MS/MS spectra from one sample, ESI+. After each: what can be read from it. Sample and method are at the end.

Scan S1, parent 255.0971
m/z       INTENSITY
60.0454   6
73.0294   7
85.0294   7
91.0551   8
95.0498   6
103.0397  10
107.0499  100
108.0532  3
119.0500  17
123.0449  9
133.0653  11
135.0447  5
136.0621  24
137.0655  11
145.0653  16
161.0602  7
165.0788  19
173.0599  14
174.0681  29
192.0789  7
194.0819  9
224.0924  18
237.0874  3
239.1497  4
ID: Fragments with one fitting formula: 123.0449 C7H7O2+, 107.0499 C7H7O+, 103.0397 C4H7O3+, 95.0498 C6H7O+, 91.0551 C7H7+, 85.0294 C4H5O2+, 73.0294 C3H5O2+, 60.0454 C2H6NO+. RT = 3.4 min

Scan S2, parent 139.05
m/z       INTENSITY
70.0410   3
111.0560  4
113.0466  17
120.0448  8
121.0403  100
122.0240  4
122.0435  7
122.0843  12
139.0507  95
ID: No annotation. RT = 3.5 min

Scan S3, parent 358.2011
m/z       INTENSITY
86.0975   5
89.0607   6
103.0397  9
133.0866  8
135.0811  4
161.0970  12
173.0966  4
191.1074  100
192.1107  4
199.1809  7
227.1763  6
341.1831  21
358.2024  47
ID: Fragments with one fitting formula: 133.0866 C6H13O3+, 103.0397 C4H7O3+, 89.0607 C4H9O2+. RT = 3.0 min

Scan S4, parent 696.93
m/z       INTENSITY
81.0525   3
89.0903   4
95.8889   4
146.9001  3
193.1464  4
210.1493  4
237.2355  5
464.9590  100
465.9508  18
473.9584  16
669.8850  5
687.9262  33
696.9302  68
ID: Reads as inorganic or metal-containing ion. RT = 3.3 min

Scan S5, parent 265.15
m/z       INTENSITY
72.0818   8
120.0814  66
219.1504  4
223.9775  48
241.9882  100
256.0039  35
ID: Fragments with one fitting formula: 120.0814 C8H10N+, 72.0818 C4H10N+. RT = 3.3 min

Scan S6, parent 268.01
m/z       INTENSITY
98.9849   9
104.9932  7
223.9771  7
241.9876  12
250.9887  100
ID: Reads as inorganic or metal-containing ion. RT = 3.1 min

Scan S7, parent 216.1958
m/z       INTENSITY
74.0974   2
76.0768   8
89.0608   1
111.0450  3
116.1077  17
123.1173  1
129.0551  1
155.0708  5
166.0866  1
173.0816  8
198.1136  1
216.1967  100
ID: Fragments with one fitting formula: 116.1077 C6H14NO+, 89.0608 C4H9O2+, 76.0768 C3H10NO+, 74.0974 C4H12N+. RT = 3.1 min

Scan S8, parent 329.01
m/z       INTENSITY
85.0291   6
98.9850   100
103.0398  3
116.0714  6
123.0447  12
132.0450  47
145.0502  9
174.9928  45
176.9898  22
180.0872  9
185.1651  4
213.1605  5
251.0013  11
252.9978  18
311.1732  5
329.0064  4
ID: Fragments with one fitting formula: 123.0447 C7H7O2+, 116.0714 C5H10NO2+, 85.0291 C4H5O2+. RT = 3.3 min

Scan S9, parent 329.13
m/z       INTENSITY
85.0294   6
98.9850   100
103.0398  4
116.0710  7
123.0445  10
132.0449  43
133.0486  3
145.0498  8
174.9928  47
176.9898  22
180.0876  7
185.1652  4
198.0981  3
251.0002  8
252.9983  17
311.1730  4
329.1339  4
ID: Fragments with one fitting formula: 123.0445 C7H7O2+, 116.0710 C5H10NO2+, 85.0294 C4H5O2+. RT = 3.2 min

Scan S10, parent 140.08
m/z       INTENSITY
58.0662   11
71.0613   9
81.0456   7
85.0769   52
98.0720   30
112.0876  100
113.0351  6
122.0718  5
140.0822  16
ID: Fragments with one fitting formula: 85.0769 C4H9N2+, 71.0613 C3H7N2+. RT = 3.2 min

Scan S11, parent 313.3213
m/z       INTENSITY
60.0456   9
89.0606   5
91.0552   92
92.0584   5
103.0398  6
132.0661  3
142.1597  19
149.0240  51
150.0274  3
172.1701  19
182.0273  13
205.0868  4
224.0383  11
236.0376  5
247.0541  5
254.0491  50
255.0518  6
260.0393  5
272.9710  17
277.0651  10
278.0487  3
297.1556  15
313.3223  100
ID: Fragments with one fitting formula: 142.1597 C9H20N+, 103.0398 C4H7O3+, 91.0552 C7H7+, 89.0606 C4H9O2+. RT = 3.5 min

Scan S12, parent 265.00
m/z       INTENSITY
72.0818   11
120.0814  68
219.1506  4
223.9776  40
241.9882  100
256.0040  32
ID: Not annotated. RT = 3.4 min

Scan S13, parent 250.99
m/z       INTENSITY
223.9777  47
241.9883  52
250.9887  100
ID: Reads as inorganic or metal-containing ion. RT = 3.0 min

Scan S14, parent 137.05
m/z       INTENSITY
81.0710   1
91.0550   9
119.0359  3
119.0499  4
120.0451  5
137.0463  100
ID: Unassigned. RT = 3.5 min

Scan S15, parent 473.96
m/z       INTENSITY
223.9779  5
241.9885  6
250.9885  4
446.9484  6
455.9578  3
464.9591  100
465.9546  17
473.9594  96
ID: Reads as inorganic or metal-containing ion. RT = 3.1 min

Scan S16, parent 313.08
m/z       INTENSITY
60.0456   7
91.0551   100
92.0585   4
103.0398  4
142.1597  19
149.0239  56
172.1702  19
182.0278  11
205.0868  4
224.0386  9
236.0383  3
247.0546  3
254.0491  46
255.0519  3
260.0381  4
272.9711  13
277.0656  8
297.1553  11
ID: Fragments with one fitting formula: 91.0551 C7H7+. RT = 3.4 min

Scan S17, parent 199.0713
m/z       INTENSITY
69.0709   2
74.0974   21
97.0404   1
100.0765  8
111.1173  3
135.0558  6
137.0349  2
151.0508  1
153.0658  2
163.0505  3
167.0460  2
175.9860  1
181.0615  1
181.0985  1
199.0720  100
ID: Fragments with one fitting formula: 100.0765 C5H10NO+, 97.0404 C4H5N2O+, 74.0974 C4H12N+, 69.0709 C5H9+. RT = 3.2 min

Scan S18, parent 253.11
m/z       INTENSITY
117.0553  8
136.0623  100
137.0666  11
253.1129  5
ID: Fragments with one fitting formula: 117.0553 C5H9O3+. RT = 3.3 min

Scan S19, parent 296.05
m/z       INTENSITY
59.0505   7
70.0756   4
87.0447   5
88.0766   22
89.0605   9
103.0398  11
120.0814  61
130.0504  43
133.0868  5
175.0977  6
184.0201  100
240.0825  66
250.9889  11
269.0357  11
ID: Fragments with one fitting formula: 130.0504 C5H8NO3+, 103.0398 C4H7O3+, 89.0605 C4H9O2+, 88.0766 C4H10NO+. RT = 3.2 min

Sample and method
Organism: Avena barbata
MS platform: Q Exactive
Preparation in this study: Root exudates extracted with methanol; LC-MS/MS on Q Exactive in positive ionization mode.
Sample metadata: material: root exudate; extract: methanol; method: positive mode, MS/MS, Q Exactive; time: 9 weeks; setting: hydroponic culture
Dataset: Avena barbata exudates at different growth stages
